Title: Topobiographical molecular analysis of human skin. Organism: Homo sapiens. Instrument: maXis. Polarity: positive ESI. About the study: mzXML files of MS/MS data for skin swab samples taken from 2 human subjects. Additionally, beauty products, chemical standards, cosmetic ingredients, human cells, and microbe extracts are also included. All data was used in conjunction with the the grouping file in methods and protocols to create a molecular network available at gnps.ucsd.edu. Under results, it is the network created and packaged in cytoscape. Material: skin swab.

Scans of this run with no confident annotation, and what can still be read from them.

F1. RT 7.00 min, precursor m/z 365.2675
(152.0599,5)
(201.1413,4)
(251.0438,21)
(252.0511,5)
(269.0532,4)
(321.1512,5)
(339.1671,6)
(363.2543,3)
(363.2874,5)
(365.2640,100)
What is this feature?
The ion is C20H38NaO4+. This ion alone may not settle the call.

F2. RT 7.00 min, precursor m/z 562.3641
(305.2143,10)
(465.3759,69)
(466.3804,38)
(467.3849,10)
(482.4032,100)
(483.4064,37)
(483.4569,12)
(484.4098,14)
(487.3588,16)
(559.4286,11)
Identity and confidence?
Best ion formula, uncertain: C25H56NO10S+. This ion alone may not settle the call.

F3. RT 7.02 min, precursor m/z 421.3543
(133.0860,68)
(151.0943,19) = C6H15O4+
(177.1084,31)
(183.2079,17) = C13H27+
(195.1202,20) = C8H19O5+
(239.1471,82) = C10H23O6+
(255.2304,100)
(256.2358,20)
(377.3246,26) = C21H45O5+
(421.3492,40) = precursor
Which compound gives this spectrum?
Ion C23H49O6+, likely [M+H]+ of C23H48O6; structure open. A better scan would help confirm this.
Ranked candidates for C23H48O6 [M+H]+: 0.12 2-[2-[2-[2-(2-tridecoxyethoxy)ethoxy]ethoxy]ethoxy]ethanol, CCCCCCCCCCCCCOCCOCCOCCOCCOCCO; 0.03 CC(C)CCCCCCCCCCOCCOCCOCCOCCOCCO; 0.85 none of these

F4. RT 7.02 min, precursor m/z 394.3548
(117.0881,6)
(133.0850,22)
(134.0864,6)
(177.1109,11)
(195.1209,80) = C8H19O5+
(196.1252,8)
(271.2602,13)
(377.3250,100) = C21H45O5+
(378.3281,30)
(379.3440,6)
Identity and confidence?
Ion C21H48NO5+, likely [M+NH4]+ of C21H44O5; structure open.
Ranked candidates for C21H44O5 [M+NH4]+: 0.10 2-[2-[2-(2-tridecoxyethoxy)ethoxy]ethoxy]ethanol, CCCCCCCCCCCCCOCCOCCOCCOCCO; 0.90 none of these

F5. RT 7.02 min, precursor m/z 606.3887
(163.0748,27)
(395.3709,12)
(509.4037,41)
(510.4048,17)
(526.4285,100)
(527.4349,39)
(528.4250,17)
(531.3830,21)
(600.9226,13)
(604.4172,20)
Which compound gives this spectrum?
Best ion formula, uncertain: C27H60NO11S+. A better scan would help confirm this.

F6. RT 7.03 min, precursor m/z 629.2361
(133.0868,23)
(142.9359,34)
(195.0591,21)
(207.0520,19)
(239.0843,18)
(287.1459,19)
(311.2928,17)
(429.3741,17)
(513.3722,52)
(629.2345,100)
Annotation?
Best ion formula, uncertain: C36H37O10+. This ion alone may not settle the call. Some main peaks are unassigned, so the spectrum may be mixed.

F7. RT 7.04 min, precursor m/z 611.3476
(133.0844,10) = C6H13O3+
(166.0991,8)
(243.1457,12)
(327.7552,10)
(395.3686,31)
(396.3720,17)
(531.3845,100) = C27H56NaO8+
(532.3866,23)
(533.3804,13)
(600.9191,15)
Which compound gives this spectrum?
Best ion formula, uncertain: C27H56NaO11S+. A better scan would help confirm this.
Ranked candidates for C27H56O11S [M+Na]+: 0.26 CCCCCCCCCCCCCOCCOCCOCCOCCOCCOCCOCCOS(=O)(=O)O; 0.74 none of these

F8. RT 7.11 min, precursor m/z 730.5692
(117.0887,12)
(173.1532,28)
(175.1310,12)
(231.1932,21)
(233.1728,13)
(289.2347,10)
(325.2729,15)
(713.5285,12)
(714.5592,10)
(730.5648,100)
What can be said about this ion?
Best ion formula, uncertain: C37H80NO12+. This ion alone may not settle the call.
